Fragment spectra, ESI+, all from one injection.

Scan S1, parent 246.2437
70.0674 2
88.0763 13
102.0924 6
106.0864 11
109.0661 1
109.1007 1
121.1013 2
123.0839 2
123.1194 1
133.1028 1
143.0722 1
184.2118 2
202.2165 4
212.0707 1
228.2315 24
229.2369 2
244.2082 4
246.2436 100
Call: Tentative composition C14H32NO2+. This scan alone may not settle the call. Retention 278 s.
Candidates for C14H28O2 [M+NH4]+, with the chance of each: Myristic acid, CCCCCCCCCCCCCC(=O)O, p=27%; not listed, p=73%
Peaks: m/z 246.2436 C14H32NO2+ (precursor); m/z 202.2165 C12H28NO+ (loss of C2H4O); m/z 121.1013 C9H13+; m/z 109.1007 C8H13+; m/z 106.0864 C4H12NO2+; m/z 102.0924 C5H12NO+; m/z 88.0763 C4H10NO+

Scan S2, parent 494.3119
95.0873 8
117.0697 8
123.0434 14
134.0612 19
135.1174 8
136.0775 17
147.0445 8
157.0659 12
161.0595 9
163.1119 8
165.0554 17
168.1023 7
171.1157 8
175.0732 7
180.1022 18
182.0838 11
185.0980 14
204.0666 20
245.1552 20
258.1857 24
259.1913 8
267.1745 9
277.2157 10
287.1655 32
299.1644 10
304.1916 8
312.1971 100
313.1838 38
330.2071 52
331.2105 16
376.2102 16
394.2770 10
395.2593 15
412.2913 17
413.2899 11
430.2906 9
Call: Ion C27H44NO7+, likely [M+H]+ of C27H43NO7; structure open. This scan alone may not settle the call. Retention 279 s.
Peaks: m/z 413.2899 C23H41O6+ (loss of C4H3NO); m/z 395.2593 C26H35O3+ (loss of CH9NO4); m/z 394.2770 C26H36NO2+; m/z 330.2071 C20H28NO3+; m/z 312.1971 C17H28O5+•; m/z 304.1916 C18H26NO3+; m/z 287.1655 C18H23O3+; m/z 267.1745 C19H23O+; m/z 258.1857 C17H24NO+; m/z 245.1552 C16H21O2+; m/z 204.0666 C11H10NO3+; m/z 185.0980 C13H13O+; m/z 180.1022 C10H14NO2+; m/z 168.1023 C9H14NO2+; m/z 165.0554 C9H9O3+; m/z 163.1119 C11H15O+; m/z 157.0659 C11H9O+; m/z 147.0445 C9H7O2+; m/z 136.0775 C8H10NO+; m/z 135.1174 C10H15+; m/z 134.0612 C8H8NO+; m/z 117.0697 C9H9+; m/z 95.0873 C7H11+

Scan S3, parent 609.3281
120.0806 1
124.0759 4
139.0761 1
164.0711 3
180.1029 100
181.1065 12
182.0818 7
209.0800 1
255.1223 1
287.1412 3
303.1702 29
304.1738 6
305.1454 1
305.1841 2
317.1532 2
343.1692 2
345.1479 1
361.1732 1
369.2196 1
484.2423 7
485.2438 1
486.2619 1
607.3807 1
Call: Ion C33H45N4O7+, likely [M+H]+ of C33H44N4O7; structure open. Likely class: Tetrapyrroles and derivatives. Retention 280 s.
Candidates for C33H44N4O7 [M+H]+, with the chance of each: CCC1=C(C)C(Cc2[nH]c(Cc3[nH]c(CC4NC(=O)C(C)=C4CCO)c(C)c3CCC(=O)O)c(CCC(=O)O)c2C)NC1=O, p=30%; CC=C1C(=O)NC(Cc2[nH]c(Cc3[nH]c(=CC4NC(=O)C(C)C4CC)c(=CO)c3CCC(=O)O)c(CCC(=O)O)c2C)C1C, p=4%; CCC1C(=O)NC(Cc2[nH]c(Cc3[nH]c(C=C4NC(=O)C(C)C4CC)c(C)c3CCC(=O)O)c(CCC(=O)O)c2C)C1=CO, p=4%; not listed, p=62%
Peaks: m/z 182.0818 C9H12NO3+; m/z 180.1029 C10H14NO2+; m/z 124.0759 C7H10NO+

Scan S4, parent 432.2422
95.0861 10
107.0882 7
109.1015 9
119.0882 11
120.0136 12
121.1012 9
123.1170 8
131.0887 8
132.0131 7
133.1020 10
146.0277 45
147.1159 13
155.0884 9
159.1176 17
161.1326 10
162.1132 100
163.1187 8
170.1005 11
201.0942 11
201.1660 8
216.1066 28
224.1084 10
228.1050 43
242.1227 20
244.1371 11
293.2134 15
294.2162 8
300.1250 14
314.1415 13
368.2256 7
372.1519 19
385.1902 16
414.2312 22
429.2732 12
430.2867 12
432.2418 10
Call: Tentative composition C21H38NO6S+. This scan alone may not settle the call. Retention 281 s.
Peaks: m/z 432.2418 C21H38NO6S+ (precursor); m/z 414.2312 C21H36NO5S+ (loss of H2O); m/z 293.2134 C18H29O3+; m/z 244.1371 C12H22NO2S+; m/z 242.1227 C12H20NO2S+; m/z 224.1084 C15H14NO+; m/z 216.1066 C10H18NO2S+; m/z 201.1660 C15H21+; m/z 201.0942 C10H17O2S+; m/z 170.1005 C9H16NS+; m/z 162.1132 C7H16NO3+; m/z 161.1326 C12H17+; m/z 159.1176 C12H15+; m/z 146.0277 C5H8NO2S+; m/z 133.1020 C10H13+; m/z 132.0131 C4H6NO2S+; m/z 131.0887 C7H15S+; m/z 123.1170 C9H15+; m/z 121.1012 C9H13+; m/z 109.1015 C8H13+; m/z 95.0861 C7H11+

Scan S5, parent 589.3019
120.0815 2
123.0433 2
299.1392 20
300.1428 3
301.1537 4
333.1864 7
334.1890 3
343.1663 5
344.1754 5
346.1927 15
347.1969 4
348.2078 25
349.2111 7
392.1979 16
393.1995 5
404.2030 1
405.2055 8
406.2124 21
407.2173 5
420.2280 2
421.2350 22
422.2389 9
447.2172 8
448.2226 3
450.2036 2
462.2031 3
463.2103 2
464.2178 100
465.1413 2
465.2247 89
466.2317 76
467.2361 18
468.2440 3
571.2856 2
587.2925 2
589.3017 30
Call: Ion C33H41N4O6+, likely [M+H]+ of C33H40N4O6; structure open. Likely class: Tetrapyrroles and derivatives. Retention 285 s.
Candidates for C33H40N4O6 [M+H]+, with the chance of each: CC=C1C(=CC2=NC(=Cc3[nH]c(CC4NC(=O)C(CC)=C4C)c(C)c3CCC(=O)O)C(CCC(=O)O)=C2C)NC(=O)C1C (in silico), p=13%; not listed, p=87%
Peaks: m/z 589.3017 C33H41N4O6+ (precursor); m/z 466.2317 C30H30N2O3+•; m/z 464.2178 C26H30N3O5+; m/z 447.2172 C28H31O5+; m/z 421.2350 C22H33N2O6+; m/z 405.2055 C21H29N2O6+; m/z 392.1979 C23H26N3O3+; m/z 348.2078 C22H26N3O+; m/z 346.1927 C22H24N3O+; m/z 343.1663 C19H23N2O4+; m/z 333.1864 C23H25O2+

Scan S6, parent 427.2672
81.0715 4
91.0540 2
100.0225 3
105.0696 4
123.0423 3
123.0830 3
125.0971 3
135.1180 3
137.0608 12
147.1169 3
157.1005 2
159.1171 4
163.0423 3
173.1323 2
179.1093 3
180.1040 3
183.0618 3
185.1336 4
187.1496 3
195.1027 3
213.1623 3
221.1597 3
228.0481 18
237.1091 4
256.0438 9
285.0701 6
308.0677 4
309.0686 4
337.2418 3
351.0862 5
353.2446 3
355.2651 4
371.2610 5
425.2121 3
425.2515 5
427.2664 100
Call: Fragments with one fitting formula: 135.1180 C10H15+, 81.0715 C6H9+. No confident formula. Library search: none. Retention 285 s.

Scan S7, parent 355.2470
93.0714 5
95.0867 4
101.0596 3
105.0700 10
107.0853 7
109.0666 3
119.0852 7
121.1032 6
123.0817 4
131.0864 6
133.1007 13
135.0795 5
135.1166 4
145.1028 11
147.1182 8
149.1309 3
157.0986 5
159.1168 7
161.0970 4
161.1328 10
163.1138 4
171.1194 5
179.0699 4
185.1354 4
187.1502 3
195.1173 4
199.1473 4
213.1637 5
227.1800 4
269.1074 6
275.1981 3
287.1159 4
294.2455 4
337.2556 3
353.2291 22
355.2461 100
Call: Fragments with one fitting formula: 147.1182 C11H15+, 145.1028 C11H13+, 131.0864 C10H11+, 121.1032 C9H13+, 109.0666 C7H9O+, 95.0867 C7H11+, 93.0714 C7H9+. No confident formula. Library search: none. Retention 287 s.

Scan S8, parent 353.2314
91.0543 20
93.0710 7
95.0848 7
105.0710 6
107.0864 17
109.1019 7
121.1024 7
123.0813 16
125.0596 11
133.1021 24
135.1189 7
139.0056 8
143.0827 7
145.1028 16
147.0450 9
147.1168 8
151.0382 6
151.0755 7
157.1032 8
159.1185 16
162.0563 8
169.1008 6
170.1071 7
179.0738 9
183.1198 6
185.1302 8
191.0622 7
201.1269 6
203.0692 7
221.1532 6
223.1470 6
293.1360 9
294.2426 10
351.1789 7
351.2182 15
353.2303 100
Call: Fragments with one fitting formula: 159.1185 C12H15+, 157.1032 C12H13+, 145.1028 C11H13+, 135.1189 C10H15+, 133.1021 C10H13+, 121.1024 C9H13+, 109.1019 C8H13+, 107.0864 C8H11+, 105.0710 C8H9+, 93.0710 C7H9+, 91.0543 C7H7+. Commonly read as 91.0543 (benzyl or tropylium), though other structures fit. No confident formula. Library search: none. Retention 288 s.

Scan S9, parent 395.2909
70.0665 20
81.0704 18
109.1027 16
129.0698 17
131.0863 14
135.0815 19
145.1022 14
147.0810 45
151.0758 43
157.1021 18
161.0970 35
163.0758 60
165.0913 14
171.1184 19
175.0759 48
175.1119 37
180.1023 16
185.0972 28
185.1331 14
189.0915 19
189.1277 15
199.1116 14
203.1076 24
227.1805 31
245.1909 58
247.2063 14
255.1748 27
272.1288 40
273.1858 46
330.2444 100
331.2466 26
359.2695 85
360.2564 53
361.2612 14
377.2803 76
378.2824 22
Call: Ion C22H39N2O4+, likely [M+H]+ of C22H38N2O4; structure open. This scan alone may not settle the call. Retention 290 s.
Peaks: m/z 377.2803 C22H37N2O3+ (loss of H2O); m/z 360.2564 C22H34NO3+ (loss of H2O + NH3); m/z 359.2695 C22H35N2O2+ (loss of 2 H2O); m/z 330.2444 C21H32NO2+ (loss of CH7NO2); m/z 247.2063 C17H27O+; m/z 245.1909 C17H25O+; m/z 203.1076 C13H15O2+; m/z 199.1116 C14H15O+; m/z 189.1277 C13H17O+; m/z 189.0915 C12H13O2+; m/z 185.1331 C14H17+; m/z 185.0972 C13H13O+; m/z 180.1023 C10H14NO2+; m/z 175.1119 C12H15O+; m/z 175.0759 C11H11O2+; m/z 171.1184 C13H15+; m/z 165.0913 C10H13O2+; m/z 163.0758 C10H11O2+; m/z 161.0970 C11H13O+; m/z 157.1021 C12H13+; m/z 151.0758 C9H11O2+; m/z 147.0810 C10H11O+; m/z 145.1022 C11H13+; m/z 135.0815 C9H11O+; m/z 131.0863 C10H11+; m/z 129.0698 C10H9+; m/z 109.1027 C8H13+; m/z 81.0704 C6H9+; m/z 70.0665 C4H8N+

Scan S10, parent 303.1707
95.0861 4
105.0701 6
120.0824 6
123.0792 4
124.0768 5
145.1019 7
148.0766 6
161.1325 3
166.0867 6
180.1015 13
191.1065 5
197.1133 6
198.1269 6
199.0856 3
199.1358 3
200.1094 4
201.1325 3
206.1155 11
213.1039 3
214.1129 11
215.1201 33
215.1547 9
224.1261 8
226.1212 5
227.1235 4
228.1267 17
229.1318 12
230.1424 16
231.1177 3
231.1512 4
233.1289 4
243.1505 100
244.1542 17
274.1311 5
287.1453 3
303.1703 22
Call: Tentatively CCC1=C(C)C(=O)NC1=Cc1[nH]c(C)c(CCC(=O)O)c1C or a related isomer (C17H22N2O3, [M+H]+). Likely class: Tetrapyrroles and derivatives. Retention 297 s.
Candidates for C17H22N2O3 [M+H]+, with the chance of each: CCC1=C(C)C(=O)NC1=Cc1[nH]c(C)c(CCC(=O)O)c1C, p=20%; CCC1=C(CC)C(=Cc2[nH]cc(CCC(=O)O)c2C)NC1=O, p=4%; CCC1=C(C)C(=O)NC1=Cc1cc(C)c(CCCC(=O)O)[nH]1, p=3%; not listed, p=73%
Peaks: m/z 303.1703 C17H23N2O3+ (precursor); m/z 243.1505 C15H19N2O+ (loss of C2H4O2); m/z 230.1424 C14H18N2O+•; m/z 228.1267 C14H16N2O+•; m/z 215.1547 C14H19N2+ (loss of C3H4O3); m/z 215.1201 C13H15N2O+ (loss of C4H8O2); m/z 214.1129 C13H14N2O+•; m/z 200.1094 C13H14NO+; m/z 191.1065 C12H15O2+; m/z 166.0867 C9H12NO2+; m/z 148.0766 C9H10NO+; m/z 145.1019 C11H13+; m/z 124.0768 C7H10NO+; m/z 120.0824 C8H10N+; m/z 105.0701 C8H9+; m/z 95.0861 C7H11+

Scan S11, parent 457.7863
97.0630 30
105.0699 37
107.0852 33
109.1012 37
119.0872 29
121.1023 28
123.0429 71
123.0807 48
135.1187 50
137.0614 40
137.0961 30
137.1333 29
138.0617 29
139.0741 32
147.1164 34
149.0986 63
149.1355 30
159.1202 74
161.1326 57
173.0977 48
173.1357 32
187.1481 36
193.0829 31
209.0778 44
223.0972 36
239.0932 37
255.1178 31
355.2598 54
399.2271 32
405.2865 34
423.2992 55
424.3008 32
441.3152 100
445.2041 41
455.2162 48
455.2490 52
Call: Fragments with one fitting formula: 137.1333 C10H17+, 135.1187 C10H15+, 121.1023 C9H13+, 119.0872 C9H11+. No confident formula. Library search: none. Retention 299 s.

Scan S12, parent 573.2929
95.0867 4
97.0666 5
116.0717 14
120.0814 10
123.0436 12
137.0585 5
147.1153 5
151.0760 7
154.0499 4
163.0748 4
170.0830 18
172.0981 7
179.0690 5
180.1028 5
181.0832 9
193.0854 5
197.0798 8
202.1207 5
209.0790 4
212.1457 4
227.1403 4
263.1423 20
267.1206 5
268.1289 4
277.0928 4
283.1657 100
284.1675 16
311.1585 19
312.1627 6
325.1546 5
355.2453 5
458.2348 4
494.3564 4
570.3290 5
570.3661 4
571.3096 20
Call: Fragments with one fitting formula: 120.0814 C8H10N+, 116.0717 C5H10NO2+. No confident formula. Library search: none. Retention 302 s.

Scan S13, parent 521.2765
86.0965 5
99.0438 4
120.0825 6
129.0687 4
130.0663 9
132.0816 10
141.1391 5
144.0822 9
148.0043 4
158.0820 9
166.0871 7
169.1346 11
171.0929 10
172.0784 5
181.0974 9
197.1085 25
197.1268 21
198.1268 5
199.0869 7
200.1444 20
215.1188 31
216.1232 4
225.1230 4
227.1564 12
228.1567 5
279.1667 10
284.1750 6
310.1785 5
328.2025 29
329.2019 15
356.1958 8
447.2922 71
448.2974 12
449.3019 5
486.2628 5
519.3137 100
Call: Fragments with one fitting formula: 144.0822 C10H10N+, 141.1391 C8H17N2+, 132.0816 C9H10N+, 130.0663 C9H8N+, 120.0825 C8H10N+. No confident formula. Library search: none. Retention 302 s.

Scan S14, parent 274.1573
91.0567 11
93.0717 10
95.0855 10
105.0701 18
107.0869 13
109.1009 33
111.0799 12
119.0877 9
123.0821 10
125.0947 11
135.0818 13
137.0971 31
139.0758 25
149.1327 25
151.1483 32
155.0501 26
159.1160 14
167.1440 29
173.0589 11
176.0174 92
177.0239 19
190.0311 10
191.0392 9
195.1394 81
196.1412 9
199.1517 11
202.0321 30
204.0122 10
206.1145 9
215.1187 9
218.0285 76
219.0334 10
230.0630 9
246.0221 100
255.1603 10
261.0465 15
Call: Fragments with one fitting formula: 123.0821 C8H11O+, 107.0869 C8H11+, 105.0701 C8H9+, 93.0717 C7H9+. No confident formula. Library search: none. Retention 305 s.

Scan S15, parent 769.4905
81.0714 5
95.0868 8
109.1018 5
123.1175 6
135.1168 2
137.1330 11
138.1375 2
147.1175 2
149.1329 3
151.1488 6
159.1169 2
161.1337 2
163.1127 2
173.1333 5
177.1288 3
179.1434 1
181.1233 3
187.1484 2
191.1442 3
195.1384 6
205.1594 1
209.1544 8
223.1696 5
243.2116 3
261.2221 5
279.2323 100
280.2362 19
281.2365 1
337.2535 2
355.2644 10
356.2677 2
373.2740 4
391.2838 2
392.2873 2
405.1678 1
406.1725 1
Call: Fragments with one fitting formula: 173.1333 C13H17+, 151.1488 C11H19+, 137.1330 C10H17+, 123.1175 C9H15+, 109.1018 C8H13+, 95.0868 C7H11+. No confident formula. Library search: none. Retention 308 s.

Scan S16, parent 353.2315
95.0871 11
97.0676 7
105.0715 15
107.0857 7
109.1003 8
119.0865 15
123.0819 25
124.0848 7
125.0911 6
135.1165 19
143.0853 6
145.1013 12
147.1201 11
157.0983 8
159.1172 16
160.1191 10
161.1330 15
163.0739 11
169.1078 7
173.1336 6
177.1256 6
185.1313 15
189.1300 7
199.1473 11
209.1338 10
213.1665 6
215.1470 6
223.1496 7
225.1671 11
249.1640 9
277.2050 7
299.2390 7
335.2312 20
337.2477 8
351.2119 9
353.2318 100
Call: Tentative composition C20H33O5+. Retention 312 s.

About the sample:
Organism or sample type: Mus musculus
Instrument: maXis
Preparation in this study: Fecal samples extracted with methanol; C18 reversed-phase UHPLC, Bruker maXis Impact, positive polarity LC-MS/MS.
Extract: methanol
Material: feces
Method: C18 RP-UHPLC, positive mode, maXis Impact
Title: SEED Mouse Fecal
Tags: mouse, fecal, SEED
MassIVE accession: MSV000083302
